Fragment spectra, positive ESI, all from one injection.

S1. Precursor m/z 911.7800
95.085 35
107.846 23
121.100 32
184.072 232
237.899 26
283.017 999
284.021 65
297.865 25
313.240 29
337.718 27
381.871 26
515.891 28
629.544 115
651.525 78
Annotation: Ion formula probably C58H104NO6+. What was isolated is the M+1 isotope of that ion. Retention time: 66.8 min.

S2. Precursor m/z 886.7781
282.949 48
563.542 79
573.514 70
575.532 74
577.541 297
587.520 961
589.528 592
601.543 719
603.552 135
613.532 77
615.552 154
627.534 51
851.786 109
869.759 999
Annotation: Ion formula probably C56H104NO6+. Retention time: 67.0 min.

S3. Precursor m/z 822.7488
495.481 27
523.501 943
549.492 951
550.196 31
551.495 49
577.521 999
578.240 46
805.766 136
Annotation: The ion is C51H100NO6+. Retention time: 67.4 min.

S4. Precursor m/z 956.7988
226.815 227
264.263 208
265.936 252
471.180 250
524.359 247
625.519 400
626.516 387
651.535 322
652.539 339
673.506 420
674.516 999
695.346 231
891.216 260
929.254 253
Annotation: Ion formula probably C63H106NO5+. A better scan would help confirm this. Retention time: 67.4 min.

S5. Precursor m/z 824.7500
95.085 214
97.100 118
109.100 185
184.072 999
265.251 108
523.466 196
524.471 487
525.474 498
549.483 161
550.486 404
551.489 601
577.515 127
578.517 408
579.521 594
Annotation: By mass alone: 109.100 C8H13+, 97.100 C7H13+, 95.085 C7H11+. Retention time: 67.5 min.

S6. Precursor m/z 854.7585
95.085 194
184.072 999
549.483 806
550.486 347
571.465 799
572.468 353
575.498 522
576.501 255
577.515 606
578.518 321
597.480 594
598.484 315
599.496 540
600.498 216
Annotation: By mass alone: 95.085 C7H11+. Retention time: 67.8 min.

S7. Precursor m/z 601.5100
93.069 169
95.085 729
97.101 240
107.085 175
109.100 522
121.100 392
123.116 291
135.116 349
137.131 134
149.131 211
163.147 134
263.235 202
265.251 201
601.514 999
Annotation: By mass alone: 163.147 C12H19+, 149.131 C11H17+, 137.131 C10H17+, 135.116 C10H15+, 123.116 C9H15+, 121.100 C9H13+, 109.100 C8H13+, 107.085 C8H11+, 97.101 C7H13+, 95.085 C7H11+, 93.069 C7H9+. Retention time: 67.8 min.

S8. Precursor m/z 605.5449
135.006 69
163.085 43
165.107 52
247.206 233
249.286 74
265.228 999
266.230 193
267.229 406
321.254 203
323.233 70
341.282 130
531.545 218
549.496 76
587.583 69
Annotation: Ion formula probably C39H73O4+. A better scan would help confirm this. Retention time: 67.9 min.

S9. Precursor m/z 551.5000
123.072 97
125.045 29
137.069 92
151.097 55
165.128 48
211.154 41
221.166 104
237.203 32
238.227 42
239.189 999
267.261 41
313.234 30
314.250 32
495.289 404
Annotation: The ion is C35H67O4+. A better scan would help confirm this. Retention time: 67.9 min.

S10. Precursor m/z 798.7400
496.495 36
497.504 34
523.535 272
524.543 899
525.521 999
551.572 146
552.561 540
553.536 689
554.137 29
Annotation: Ion formula probably C49H98NO6+. What was isolated is the M+2 isotope of that ion. Retention time: 68.0 min.

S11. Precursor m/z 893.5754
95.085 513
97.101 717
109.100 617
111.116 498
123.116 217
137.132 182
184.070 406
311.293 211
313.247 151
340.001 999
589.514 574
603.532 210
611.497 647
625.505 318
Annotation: By mass alone: 137.132 C10H17+, 123.116 C9H15+, 111.116 C8H15+, 109.100 C8H13+, 97.101 C7H13+, 95.085 C7H11+. Retention time: 68.0 min.

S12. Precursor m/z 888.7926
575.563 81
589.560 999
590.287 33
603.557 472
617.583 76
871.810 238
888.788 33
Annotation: Ion formula probably C56H106NO6+. A better scan would help confirm this. Retention time: 68.0 min.

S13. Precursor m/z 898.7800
285.165 34
295.184 29
313.218 118
551.515 999 C39H67O+
552.569 21
577.531 219 C41H69O+
579.553 423
597.513 113
599.508 46
625.548 484
627.450 28
653.565 28
863.769 29
881.792 708
Annotation: Ion formula probably C57H104NO6+. Class: Glycerolipids. A better scan would help confirm this. (p = 0.90). Retention time: 68.1 min.

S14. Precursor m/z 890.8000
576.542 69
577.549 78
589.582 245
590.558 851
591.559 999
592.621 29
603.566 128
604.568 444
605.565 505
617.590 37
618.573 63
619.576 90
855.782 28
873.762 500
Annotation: Ion formula probably C56H106NO6+. What was isolated is the M+2 isotope of that ion. Retention time: 68.2 min.

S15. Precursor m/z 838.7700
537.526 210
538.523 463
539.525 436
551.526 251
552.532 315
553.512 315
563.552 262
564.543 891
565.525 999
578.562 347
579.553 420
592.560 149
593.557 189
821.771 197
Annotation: Ion formula probably C52H102NO6+. What was isolated is the M+2 isotope of that ion. Retention time: 68.4 min.

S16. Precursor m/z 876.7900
551.516 54
552.538 72
553.509 70
575.530 78
576.550 75
577.549 999 C38H73O3+
578.546 66 C37H72NO3+
579.554 76
591.566 50 C39H75O3+
602.557 108 C40H74O3+•
603.553 575 C36H75O6+
605.575 79
841.806 66
859.800 411
Annotation: Ion formula probably C55H106NO6+. Retention time: 68.5 min.

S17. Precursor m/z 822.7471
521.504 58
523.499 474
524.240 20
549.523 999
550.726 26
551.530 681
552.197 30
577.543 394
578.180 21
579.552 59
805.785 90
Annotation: The ion is C51H100NO6+. A better scan would help confirm this. Retention time: 68.5 min.

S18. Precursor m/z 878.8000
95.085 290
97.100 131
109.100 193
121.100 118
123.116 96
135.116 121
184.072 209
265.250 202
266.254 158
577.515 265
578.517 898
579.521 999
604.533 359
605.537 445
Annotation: Ion formula probably C55H106NO6+. What was isolated is the M+2 isotope of that ion. Retention time: 68.7 min.

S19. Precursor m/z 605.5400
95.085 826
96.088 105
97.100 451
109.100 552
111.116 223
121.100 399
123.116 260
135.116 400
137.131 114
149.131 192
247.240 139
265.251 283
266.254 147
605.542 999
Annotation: By mass alone: 149.131 C11H17+, 137.131 C10H17+, 135.116 C10H15+, 123.116 C9H15+, 121.100 C9H13+, 111.116 C8H15+, 109.100 C8H13+, 97.100 C7H13+, 95.085 C7H11+. Formula candidates: C34H73N2O6+ (82% of fragment height). Retention time: 69.0 min.

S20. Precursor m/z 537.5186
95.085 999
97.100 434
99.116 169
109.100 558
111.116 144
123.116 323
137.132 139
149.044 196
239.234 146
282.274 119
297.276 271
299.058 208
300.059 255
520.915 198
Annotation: By mass alone: 137.132 C10H17+, 123.116 C9H15+, 111.116 C8H15+, 109.100 C8H13+, 99.116 C7H15+, 97.100 C7H13+, 95.085 C7H11+. Retention time: 69.2 min.

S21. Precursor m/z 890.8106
563.543 82
577.563 540
589.583 55
591.569 999 C39H75O3+
592.292 34
603.560 260
605.589 77
617.575 411
631.613 25
873.809 230 C56H107NO5+•
890.806 59 precursor
Annotation: Ion formula probably C56H108NO6+. A better scan would help confirm this. (p = 0.74). Retention time: 69.4 min.

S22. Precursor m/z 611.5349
91.054 174 C7H7+
93.069 163 C7H9+
95.085 345 C7H11+
97.100 181 C7H13+
99.116 175 C7H15+
109.100 199 C8H13+
121.100 251 C9H13+
131.084 181 C10H11+
133.100 251 C10H13+
135.116 208 C10H15+
145.100 158 C11H13+
295.239 366 C22H31+
313.250 295 C22H33O+
611.535 999 precursor
Annotation: Ion formula probably C41H71O3+. (p = 0.51). Retention time: 69.6 min.

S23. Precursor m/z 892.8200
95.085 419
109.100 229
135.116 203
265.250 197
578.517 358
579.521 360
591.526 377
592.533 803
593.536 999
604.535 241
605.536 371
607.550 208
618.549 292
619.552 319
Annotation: By mass alone: 135.116 C10H15+, 109.100 C8H13+, 95.085 C7H11+. Retention time: 69.6 min.

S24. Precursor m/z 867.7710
95.085 157 C7H11+
109.100 95 C8H13+
117.069 74 C9H9+
131.084 181 C10H11+
145.100 141 C11H13+
159.115 158 C12H15+
173.131 140 C13H17+
187.147 146 C14H19+
199.146 72 C15H19+
201.162 333 C15H21+
213.162 78 C16H21+
215.178 225 C16H23+
295.240 199 C22H31+
313.250 999 C22H33O+
Annotation: Ion C57H103O5+, likely [M+H]+ of C57H102O5; structure open. A better scan would help confirm this. (p = 0.70). Retention time: 69.7 min.

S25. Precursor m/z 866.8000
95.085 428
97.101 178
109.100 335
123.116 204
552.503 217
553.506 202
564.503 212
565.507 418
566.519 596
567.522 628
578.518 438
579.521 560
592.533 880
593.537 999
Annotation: By mass alone: 123.116 C9H15+, 109.100 C8H13+, 97.101 C7H13+, 95.085 C7H11+. Retention time: 69.8 min.

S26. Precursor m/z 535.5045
93.069 52 C7H9+
95.085 276 C7H11+
97.100 999 C7H13+
107.085 40 C8H11+
109.100 211 C8H13+
111.116 355 C8H15+
121.100 121 C9H13+
123.116 74 C9H15+
125.132 42 C9H17+
135.115 61 C10H15+
137.131 28
149.131 33
165.199 33
495.273 31
Annotation: Ion formula probably C35H67O3+. (p = 0.58). Retention time: 69.9 min.

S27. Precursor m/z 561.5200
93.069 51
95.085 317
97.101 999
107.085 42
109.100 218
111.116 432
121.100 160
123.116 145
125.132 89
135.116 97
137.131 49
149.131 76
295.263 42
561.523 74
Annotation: Formula candidates: C37H69O3+ (89% of fragment height). If C37H69O3+: fragments: 149.131 C11H17+, 137.131 C10H17+, 135.116 C10H15+, 125.132 C9H17+, 123.116 C9H15+, 121.100 C9H13+, 111.116 C8H15+, 109.100 C8H13+, 107.085 C8H11+, 97.101 C7H13+, 95.085 C7H11+, 93.069 C7H9+. Retention time: 69.9 min.

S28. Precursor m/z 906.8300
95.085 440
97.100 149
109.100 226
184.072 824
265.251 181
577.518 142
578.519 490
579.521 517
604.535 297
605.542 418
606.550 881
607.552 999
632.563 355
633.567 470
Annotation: By mass alone: 109.100 C8H13+, 97.100 C7H13+, 95.085 C7H11+. Retention time: 70.1 min.

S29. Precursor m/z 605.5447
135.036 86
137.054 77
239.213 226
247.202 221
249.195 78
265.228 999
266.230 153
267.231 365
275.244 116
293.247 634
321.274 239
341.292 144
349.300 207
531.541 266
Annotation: The ion is C39H73O4+. A better scan would help confirm this. Retention time: 70.1 min.

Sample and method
Organism: Homo sapiens
Instrument: LTQ Orbitrap Velos
Preparation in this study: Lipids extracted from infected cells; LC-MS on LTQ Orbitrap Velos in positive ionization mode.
This injection: material: cells; treatment: icSARS-CoV infection; strain: 2B4; time: 60 h post-infection; method: lipidomics, positive ionization, LTQ Orbitrap Velos; dose: MOI 5
Study: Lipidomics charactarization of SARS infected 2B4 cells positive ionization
